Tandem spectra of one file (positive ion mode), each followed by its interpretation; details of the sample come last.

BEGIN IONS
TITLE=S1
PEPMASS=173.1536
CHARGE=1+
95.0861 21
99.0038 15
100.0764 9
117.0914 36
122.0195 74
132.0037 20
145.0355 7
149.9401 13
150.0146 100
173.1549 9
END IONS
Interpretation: Likely formula C10H20O2 ([M+H]+, ion C10H21O2+). Much of the strong signal is not assigned to this ion. Retention 410 s.

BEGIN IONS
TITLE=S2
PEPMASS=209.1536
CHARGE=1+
84.9603 100
93.0704 51 C7H9+
99.0446 26 C5H7O2+
99.0809 84 C6H11O+
107.0860 27 C8H11+
133.1013 53 C10H13+ loss of C3H8O2
139.1117 51 C9H15O+ loss of C4H6O
143.9967 31
173.1327 30 C13H17+ loss of 2 H2O
209.1534 40 C13H21O2+ precursor
END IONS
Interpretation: Likely formula C13H20O2 ([M+H]+, ion C13H21O2+). Estimated probability 0.77. Retention 394 s.
Ranked candidates for C13H20O2 [M+H]+: CC(=O)C=CC12OC1(C)CCCC2(C)C: 5%; CC(=O)C=CC1C(C)=CC(O)CC1(C)C: 5%; none of these: 90%

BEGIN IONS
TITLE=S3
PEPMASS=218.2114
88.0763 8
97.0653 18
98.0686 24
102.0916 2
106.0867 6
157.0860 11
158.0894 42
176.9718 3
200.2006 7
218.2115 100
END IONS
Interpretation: Likely formula C12H24O2 ([M+NH4]+, ion C12H28NO2+). Retention 332 s.

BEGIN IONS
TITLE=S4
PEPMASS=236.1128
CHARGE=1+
95.0040 2
117.0553 3
121.1013 3
123.1169 3
136.0524 10 C8H8O2+•
136.8989 2
142.1226 12
159.0652 100 C7H11O4+ loss of C2H7NO2
218.1910 2
219.1736 2
END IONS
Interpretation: [M+NH4]+ of C9H14O6; probably triacetin, CC(=O)OCC(COC(C)=O)OC(C)=O or a near isomer. Estimated probability 0.83. Retention 402 s.
Ranked candidates for C9H14O6 [M+NH4]+: triacetin, CC(=O)OCC(COC(C)=O)OC(C)=O: 44%; none of these: 56%

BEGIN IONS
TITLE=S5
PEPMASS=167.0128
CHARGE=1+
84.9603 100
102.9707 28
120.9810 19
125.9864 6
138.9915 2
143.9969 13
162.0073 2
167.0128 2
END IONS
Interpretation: Likely inorganic or metal-containing ion. Estimated probability 0.80. Retention 404 s.

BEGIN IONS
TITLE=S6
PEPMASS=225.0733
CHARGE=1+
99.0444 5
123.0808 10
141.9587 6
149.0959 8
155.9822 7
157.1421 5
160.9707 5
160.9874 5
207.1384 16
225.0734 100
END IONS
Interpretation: Ion formula probably C9H14NaO5+. Retention 347 s.

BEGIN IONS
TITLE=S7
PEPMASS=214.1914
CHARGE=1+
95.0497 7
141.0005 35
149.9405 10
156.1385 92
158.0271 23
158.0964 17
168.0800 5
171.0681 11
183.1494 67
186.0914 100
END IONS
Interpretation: Precursor loses CH5N to 183.1494. By mass alone: 156.1385 C9H18NO+. Retention 343 s.

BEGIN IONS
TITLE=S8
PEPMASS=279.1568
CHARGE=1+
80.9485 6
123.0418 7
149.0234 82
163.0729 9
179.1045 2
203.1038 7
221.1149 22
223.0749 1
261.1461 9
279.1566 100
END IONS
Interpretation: Composition C14H24NaO4+; not identified further. A better scan would help confirm this. Retention 406 s.

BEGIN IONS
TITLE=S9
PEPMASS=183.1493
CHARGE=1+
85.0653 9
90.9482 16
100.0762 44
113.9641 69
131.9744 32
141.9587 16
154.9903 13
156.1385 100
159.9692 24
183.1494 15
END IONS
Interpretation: Likely formula C10H18N2O ([M+H]+, ion C10H19N2O+). Much of the strong signal is not assigned to this ion. Retention 350 s.

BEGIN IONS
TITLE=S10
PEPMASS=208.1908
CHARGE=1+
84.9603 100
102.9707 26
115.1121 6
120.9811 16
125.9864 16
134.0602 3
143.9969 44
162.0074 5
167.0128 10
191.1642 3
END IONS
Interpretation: Composition C10H26NO3+; not identified further. This ion alone may not settle the call. Much of the strong signal is not assigned to this ion. Retention 411 s.

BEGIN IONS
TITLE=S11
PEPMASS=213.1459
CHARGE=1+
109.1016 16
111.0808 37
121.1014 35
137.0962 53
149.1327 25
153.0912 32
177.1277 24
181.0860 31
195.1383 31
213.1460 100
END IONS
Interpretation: Ion formula probably C10H22NaO3+. This ion alone may not settle the call. Retention 401 s.

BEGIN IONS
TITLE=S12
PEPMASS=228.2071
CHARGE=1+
95.0861 61 C7H11+
99.0446 42
105.0340 27 C7H5O+
149.0599 100
156.1384 97 C9H18NO+ loss of C3H8N2
163.9401 4
183.1495 99 C10H19N2O+ loss of C2H7N
186.9564 4
193.1230 10
200.1075 7
END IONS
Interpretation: Ion formula probably C12H26N3O+. A better scan would help confirm this. Estimated probability 0.84. Retention 342 s.

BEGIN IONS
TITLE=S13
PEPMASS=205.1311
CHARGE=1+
121.0765 21 C7H9N2+ loss of C3H9NaO
149.0234 70
159.1178 4
178.1204 52 C9H17NNaO+ loss of HCN
205.1311 100 C10H18N2NaO+ precursor
END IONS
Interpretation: Composition C10H18N2NaO+; not identified further. A better scan would help confirm this. Estimated probability 0.92. Retention 348 s.

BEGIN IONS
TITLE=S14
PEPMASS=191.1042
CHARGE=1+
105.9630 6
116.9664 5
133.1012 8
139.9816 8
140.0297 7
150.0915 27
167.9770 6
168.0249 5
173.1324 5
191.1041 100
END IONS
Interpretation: Ion formula probably C10H16NaO2+. A better scan would help confirm this. Retention 377 s.

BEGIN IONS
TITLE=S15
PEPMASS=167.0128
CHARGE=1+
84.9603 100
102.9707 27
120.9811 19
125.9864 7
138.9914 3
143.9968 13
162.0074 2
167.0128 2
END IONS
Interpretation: Likely inorganic or metal-containing ion. Estimated probability 0.80. Retention 371 s.

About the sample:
Source given for the study: environmental samples
MS platform: Q Exactive
Study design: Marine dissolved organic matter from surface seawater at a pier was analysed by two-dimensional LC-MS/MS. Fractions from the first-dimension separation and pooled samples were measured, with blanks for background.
Material: seawater dissolved organic matter
Setting: surface seawater, pier
Method: acidic mobile phase
Dataset: 2D-DOM I
